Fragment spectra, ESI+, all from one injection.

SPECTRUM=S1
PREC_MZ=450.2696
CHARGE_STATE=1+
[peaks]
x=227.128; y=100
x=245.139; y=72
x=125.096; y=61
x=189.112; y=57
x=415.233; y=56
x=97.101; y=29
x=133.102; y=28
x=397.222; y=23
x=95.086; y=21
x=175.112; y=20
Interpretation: Ion formula probably C21H40NO9+. Retention 135 s.
Peak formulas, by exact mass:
95.086 C7H11+
97.101 C7H13+
125.096 C8H13O+
133.102 C10H13+
175.112 C12H15O+
189.112 C9H17O4+
227.128 C12H19O4+
245.139 C12H21O5+
397.222 C21H33O7+ loss of 2 H2O + NH3
415.233 C21H35O8+ loss of H2O + NH3

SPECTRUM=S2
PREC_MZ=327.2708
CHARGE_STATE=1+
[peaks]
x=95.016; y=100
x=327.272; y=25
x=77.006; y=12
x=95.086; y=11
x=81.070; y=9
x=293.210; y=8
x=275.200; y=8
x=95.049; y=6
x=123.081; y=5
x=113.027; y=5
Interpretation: Fragments with one fitting formula: 123.081 C8H11O+, 95.086 C7H11+, 95.049 C6H7O+, 81.070 C6H9+. Retention 135 s.

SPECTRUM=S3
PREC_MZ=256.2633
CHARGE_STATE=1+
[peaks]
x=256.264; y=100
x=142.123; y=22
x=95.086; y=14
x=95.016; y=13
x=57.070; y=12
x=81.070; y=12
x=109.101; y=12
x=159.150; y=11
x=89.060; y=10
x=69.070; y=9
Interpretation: Likely formula C16H33NO ([M+H]+, ion C16H34NO+). Confidence 0.79. Retention 136 s.
Peak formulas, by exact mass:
57.070 C4H9+
69.070 C5H9+
81.070 C6H9+
95.086 C7H11+
109.101 C8H13+
142.123 C8H16NO+
256.264 C16H34NO+ (precursor)

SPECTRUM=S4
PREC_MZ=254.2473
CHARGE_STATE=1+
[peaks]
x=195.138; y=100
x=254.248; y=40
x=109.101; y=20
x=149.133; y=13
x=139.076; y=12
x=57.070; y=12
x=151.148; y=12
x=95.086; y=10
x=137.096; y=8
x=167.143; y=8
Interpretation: Ion formula C16H32NO+; adduct and structure open. This scan alone may not settle the call. Some main peaks are unassigned, so the spectrum may be mixed. Retention 137 s.

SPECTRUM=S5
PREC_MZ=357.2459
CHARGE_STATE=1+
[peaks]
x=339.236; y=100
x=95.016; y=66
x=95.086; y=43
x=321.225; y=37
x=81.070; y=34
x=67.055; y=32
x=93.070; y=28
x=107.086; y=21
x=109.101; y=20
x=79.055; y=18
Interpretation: Precursor loses H2O to 339.236, 2 H2O to 321.225. Candidate ion formulas, none certain: C20H37O3S+ (score 0.69, explains 96%). Under C20H37O3S+: peaks explained: 339.236 C20H35O2S+, 321.225 C20H33OS+, 109.101 C8H13+, 107.086 C8H11+, 95.086 C7H11+, 95.016 C2H7O2S+, 93.070 C7H9+, 81.070 C6H9+, 79.055 C6H7+, 67.055 C5H7+. Retention 138 s.

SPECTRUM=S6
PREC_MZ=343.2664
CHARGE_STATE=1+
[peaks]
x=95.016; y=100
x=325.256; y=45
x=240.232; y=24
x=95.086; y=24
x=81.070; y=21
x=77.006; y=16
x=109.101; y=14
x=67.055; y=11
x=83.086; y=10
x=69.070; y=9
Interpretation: Likely formula C20H38O2S ([M+H]+, ion C20H39O2S+). Confidence 0.74. Retention 138 s.
Peak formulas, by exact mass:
67.055 C5H7+
69.070 C5H9+
77.006 C2H5OS+
81.070 C6H9+
83.086 C6H11+
95.016 C2H7O2S+
95.086 C7H11+
109.101 C8H13+
325.256 C20H37OS+ loss of H2O
Possible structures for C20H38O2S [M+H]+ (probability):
CCCCCC=CCC=CCCCCCCCCS(=O)CCO (in silico) (0.18)
something else (0.82)

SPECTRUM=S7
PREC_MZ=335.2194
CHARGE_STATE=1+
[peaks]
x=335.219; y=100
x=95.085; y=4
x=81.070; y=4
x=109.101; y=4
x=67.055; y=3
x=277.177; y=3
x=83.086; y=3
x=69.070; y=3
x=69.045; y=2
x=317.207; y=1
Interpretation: Ion formula probably C18H32NaO4+. Confidence 0.53. Retention 138 s.
Peak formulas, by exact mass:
67.055 C5H7+
69.070 C5H9+
81.070 C6H9+
83.086 C6H11+
95.085 C7H11+
109.101 C8H13+
277.177 C15H26NaO3+ loss of C3H6O
335.219 C18H32NaO4+ (precursor)

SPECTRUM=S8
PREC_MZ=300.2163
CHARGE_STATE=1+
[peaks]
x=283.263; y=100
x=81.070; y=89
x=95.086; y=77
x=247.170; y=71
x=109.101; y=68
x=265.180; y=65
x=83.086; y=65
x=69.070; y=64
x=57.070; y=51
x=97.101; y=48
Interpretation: Ion formula probably C16H30NO4+. Confidence 0.59. Retention 139 s.
Peak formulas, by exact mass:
57.070 C4H9+
69.070 C5H9+
81.070 C6H9+
83.086 C6H11+
95.086 C7H11+
97.101 C7H13+
109.101 C8H13+
247.170 C16H23O2+ loss of 2 H2O + NH3
265.180 C16H25O3+ loss of H2O + NH3

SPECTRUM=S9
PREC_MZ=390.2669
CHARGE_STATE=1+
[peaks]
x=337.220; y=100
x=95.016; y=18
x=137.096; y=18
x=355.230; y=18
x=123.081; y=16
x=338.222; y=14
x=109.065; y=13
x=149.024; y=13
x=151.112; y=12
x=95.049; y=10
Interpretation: Precursor loses H2O + NH3 to 355.230. Candidate ion formulas, none certain: C20H40NO4S+ (score 0.85, explains 91%). Top candidate: [M+H]+ of C20H39NO4S. Under C20H40NO4S+: main product ions: 355.230 C20H35O3S+, 337.220 C20H33O2S+, 151.112 C10H15O+, 137.096 C9H13O+, 123.081 C8H11O+, 109.065 C7H9O+, 95.049 C6H7O+, 95.016 C2H7O2S+. Retention 139 s.

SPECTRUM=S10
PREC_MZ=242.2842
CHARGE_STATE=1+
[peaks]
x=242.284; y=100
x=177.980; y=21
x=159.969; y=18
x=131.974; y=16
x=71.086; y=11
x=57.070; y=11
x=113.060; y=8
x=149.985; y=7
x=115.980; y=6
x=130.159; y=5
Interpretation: Ion formula probably C16H36N+. Retention 140 s.

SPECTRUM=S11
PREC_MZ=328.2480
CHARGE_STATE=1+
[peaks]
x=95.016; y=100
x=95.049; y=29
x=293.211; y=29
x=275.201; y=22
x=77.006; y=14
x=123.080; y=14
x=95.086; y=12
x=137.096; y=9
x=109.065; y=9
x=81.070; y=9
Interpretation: Ion formula probably C18H34NO4+. The call may need more than this one scan. Retention 141 s.

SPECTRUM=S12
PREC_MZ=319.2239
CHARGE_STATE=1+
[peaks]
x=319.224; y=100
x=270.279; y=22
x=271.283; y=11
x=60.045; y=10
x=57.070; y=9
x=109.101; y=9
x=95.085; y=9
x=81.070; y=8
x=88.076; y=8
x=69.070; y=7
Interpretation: Fragments with one fitting formula: 109.101 C8H13+, 95.085 C7H11+, 88.076 C4H10NO+, 81.070 C6H9+, 69.070 C5H9+, 60.045 C2H6NO+, 57.070 C4H9+. Retention 141 s.

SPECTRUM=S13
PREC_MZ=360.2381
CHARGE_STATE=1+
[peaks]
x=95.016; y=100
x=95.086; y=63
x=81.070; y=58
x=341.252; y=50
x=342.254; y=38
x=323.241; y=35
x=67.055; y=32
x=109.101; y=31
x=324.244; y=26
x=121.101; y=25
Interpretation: Fragments with one fitting formula: 121.101 C9H13+, 109.101 C8H13+, 95.086 C7H11+, 81.070 C6H9+, 67.055 C5H7+. Retention 142 s.

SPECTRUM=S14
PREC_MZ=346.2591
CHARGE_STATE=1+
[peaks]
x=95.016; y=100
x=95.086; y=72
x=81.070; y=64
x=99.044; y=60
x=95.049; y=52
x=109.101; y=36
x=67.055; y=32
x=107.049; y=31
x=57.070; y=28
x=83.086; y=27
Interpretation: Ion formula C18H36NO5+; adduct and structure open. Another ion of the same compound would help confirm this. Confidence 0.96. Retention 143 s.
Peak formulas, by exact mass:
57.070 C4H9+
67.055 C5H7+
81.070 C6H9+
83.086 C6H11+
95.049 C6H7O+
95.086 C7H11+
99.044 C5H7O2+
107.049 C7H7O+
109.101 C8H13+

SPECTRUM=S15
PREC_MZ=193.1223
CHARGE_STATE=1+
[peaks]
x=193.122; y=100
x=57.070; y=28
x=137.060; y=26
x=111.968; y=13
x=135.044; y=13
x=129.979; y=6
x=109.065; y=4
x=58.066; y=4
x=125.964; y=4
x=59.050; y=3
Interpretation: Likely formula C12H16O2 ([M+H]+, ion C12H17O2+). Confidence 0.79. Retention 143 s.
Peak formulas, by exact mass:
57.070 C4H9+
59.050 C3H7O+
109.065 C7H9O+ loss of C5H8O
135.044 C8H7O2+ loss of C4H10
137.060 C8H9O2+ loss of C4H8
193.122 C12H17O2+ (precursor)
Possible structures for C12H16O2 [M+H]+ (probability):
Isobutyl phenylacetate, CC(C)COC(=O)Cc1ccccc1 (0.19)
something else (0.81)

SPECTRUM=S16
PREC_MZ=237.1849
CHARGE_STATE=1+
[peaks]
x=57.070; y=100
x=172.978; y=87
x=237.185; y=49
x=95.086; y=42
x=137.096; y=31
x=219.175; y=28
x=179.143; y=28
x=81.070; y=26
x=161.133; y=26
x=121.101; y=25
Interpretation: Likely formula C15H24O2 ([M+H]+, ion C15H25O2+). Confidence 0.85. Retention 144 s.
Peak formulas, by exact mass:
57.070 C4H9+
81.070 C6H9+
95.086 C7H11+
121.101 C9H13+
137.096 C9H13O+
161.133 C12H17+ loss of C3H8O2
179.143 C12H19O+ loss of C3H6O
219.175 C15H23O+ loss of H2O
237.185 C15H25O2+ (precursor)

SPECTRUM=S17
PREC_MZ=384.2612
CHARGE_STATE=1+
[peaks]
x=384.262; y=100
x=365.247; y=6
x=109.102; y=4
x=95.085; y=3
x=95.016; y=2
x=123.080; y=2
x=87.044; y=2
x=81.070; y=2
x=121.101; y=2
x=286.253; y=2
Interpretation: Fragments with one fitting formula: 123.080 C8H11O+, 121.101 C9H13+, 109.102 C8H13+, 95.085 C7H11+, 87.044 C4H7O2+, 81.070 C6H9+. Retention 144 s.

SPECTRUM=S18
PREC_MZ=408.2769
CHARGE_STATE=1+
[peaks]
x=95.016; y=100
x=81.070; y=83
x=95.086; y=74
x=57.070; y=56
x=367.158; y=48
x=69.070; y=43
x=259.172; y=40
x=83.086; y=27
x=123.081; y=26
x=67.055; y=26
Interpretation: Fragments with one fitting formula: 123.081 C8H11O+, 95.086 C7H11+, 83.086 C6H11+, 81.070 C6H9+, 69.070 C5H9+, 67.055 C5H7+, 57.070 C4H9+. Candidate ion formulas, none certain: C20H42NO5S+ (score 0.34, explains 90%). Retention 144 s.

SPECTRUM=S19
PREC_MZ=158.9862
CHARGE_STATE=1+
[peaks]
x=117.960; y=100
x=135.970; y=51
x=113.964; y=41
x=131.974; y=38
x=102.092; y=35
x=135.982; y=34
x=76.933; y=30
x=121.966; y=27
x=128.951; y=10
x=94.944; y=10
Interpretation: Reads as inorganic or metal-containing ion. Confidence 0.80. Retention 145 s.

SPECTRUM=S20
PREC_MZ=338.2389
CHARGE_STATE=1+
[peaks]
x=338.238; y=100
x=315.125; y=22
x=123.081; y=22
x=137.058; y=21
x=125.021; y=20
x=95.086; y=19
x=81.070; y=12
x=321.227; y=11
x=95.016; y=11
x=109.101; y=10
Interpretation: Fragments with one fitting formula: 123.081 C8H11O+, 109.101 C8H13+, 95.086 C7H11+, 81.070 C6H9+. Retention 145 s.

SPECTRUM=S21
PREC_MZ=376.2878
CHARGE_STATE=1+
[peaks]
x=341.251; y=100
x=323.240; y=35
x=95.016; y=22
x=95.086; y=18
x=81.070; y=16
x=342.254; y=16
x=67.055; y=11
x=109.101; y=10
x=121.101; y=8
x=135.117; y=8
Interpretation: Precursor loses H2O + NH3 to 341.251. Candidate ion formulas, none certain: C20H42NO3S+ (score 0.57, explains 91%). Top candidate: [M+H]+ of C20H41NO3S. Under C20H42NO3S+: main product ions: 341.251 C20H37O2S+, 323.240 C20H35OS+, 135.117 C10H15+, 121.101 C9H13+, 109.101 C8H13+, 95.086 C7H11+, 95.016 C2H7O2S+, 81.070 C6H9+, 67.055 C5H7+. Retention 146 s.

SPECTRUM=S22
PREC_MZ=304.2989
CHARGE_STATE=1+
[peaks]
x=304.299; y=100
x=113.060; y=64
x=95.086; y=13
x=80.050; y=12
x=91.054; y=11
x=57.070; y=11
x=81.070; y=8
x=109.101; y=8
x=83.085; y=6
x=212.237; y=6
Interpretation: Ion formula probably C21H38N+. The call may need more than this one scan. Confidence 0.61. Retention 147 s.
Peak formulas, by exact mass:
57.070 C4H9+
80.050 C5H6N+
81.070 C6H9+
83.085 C6H11+
91.054 C7H7+
95.086 C7H11+
109.101 C8H13+
212.237 C14H30N+ loss of C7H8
304.299 C21H38N+ (precursor)

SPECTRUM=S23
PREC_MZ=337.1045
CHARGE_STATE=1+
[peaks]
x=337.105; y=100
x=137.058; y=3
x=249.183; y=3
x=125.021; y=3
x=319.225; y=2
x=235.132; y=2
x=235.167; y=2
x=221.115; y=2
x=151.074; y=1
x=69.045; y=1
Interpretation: Ion formula probably C18H18NaO5+. Retention 148 s.

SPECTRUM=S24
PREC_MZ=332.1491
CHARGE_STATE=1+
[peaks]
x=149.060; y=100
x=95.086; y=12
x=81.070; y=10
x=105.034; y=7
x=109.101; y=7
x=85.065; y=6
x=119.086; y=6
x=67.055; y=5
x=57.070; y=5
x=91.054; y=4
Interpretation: Likely Diethylene glycol dibenzoate, O=C(OCCOCCOC(=O)c1ccccc1)c1ccccc1 or a close isomer (C18H18O5, [M+NH4]+). Confidence 0.76. Retention 148 s.
Peak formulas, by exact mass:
57.070 C4H9+
67.055 C5H7+
81.070 C6H9+
85.065 C5H9O+
91.054 C7H7+
95.086 C7H11+
105.034 C7H5O+
109.101 C8H13+
119.086 C9H11+
149.060 C9H9O2+
Possible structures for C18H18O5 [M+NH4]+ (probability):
Diethylene glycol dibenzoate, O=C(OCCOCCOC(=O)c1ccccc1)c1ccccc1 (0.33)
something else (0.67)

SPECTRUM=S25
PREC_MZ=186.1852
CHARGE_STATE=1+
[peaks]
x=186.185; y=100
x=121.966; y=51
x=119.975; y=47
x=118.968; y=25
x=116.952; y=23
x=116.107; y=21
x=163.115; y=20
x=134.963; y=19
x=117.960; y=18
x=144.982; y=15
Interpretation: Likely formula C11H23NO ([M+H]+, ion C11H24NO+). Some main peaks are unassigned, so the spectrum may be mixed. Retention 148 s.

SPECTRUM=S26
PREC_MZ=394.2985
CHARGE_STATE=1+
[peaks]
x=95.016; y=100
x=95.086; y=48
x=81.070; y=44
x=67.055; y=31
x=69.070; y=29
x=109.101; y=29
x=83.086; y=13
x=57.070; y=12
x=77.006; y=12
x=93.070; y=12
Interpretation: Fragments with one fitting formula: 109.101 C8H13+, 95.086 C7H11+, 93.070 C7H9+, 83.086 C6H11+, 81.070 C6H9+, 69.070 C5H9+, 67.055 C5H7+, 57.070 C4H9+. Candidate ion formulas, none certain: C20H44NO4S+ (score 0.31, explains 100%). Retention 148 s.

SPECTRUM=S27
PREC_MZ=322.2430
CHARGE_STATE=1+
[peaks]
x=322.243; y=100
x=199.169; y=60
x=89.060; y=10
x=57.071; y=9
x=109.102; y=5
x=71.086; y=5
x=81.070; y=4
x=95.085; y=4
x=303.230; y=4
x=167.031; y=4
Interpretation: Fragments with one fitting formula: 109.102 C8H13+, 95.085 C7H11+, 89.060 C4H9O2+, 81.070 C6H9+, 71.086 C5H11+, 57.071 C4H9+. Often a marker: 89.060 (polyethylene glycol unit); isomers are possible. Retention 149 s.

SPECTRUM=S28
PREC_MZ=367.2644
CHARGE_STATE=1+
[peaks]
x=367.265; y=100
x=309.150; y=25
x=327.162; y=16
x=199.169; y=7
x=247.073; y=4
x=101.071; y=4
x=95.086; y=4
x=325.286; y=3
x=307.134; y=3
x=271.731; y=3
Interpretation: Fragments with one fitting formula: 101.071 C4H9N2O+, 95.086 C7H11+. Retention 149 s.

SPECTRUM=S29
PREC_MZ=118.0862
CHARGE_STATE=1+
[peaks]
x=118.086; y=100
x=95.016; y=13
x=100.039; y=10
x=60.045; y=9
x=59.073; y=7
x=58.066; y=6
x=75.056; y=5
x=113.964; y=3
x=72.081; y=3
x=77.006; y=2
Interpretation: Ion formula C5H12NO2+; adduct and structure open. Retention 150 s.

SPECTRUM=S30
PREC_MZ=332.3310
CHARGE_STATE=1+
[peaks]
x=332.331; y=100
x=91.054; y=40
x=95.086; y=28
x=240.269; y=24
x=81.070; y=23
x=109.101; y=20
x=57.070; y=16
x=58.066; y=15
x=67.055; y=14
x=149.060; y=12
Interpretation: Ion formula probably C23H42N+. Confidence 0.86. Retention 150 s.
Peak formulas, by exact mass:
57.070 C4H9+
58.066 C3H8N+
67.055 C5H7+
81.070 C6H9+
91.054 C7H7+
95.086 C7H11+
109.101 C8H13+
240.269 C16H34N+ loss of C7H8
332.331 C23H42N+ (precursor)

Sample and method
Source: Rattus norvegicus
Mass spectrometer: maXis
Study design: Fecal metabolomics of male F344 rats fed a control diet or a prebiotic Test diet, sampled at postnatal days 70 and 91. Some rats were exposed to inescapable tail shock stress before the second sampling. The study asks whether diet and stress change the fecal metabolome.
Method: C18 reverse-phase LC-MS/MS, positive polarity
Material: feces
Data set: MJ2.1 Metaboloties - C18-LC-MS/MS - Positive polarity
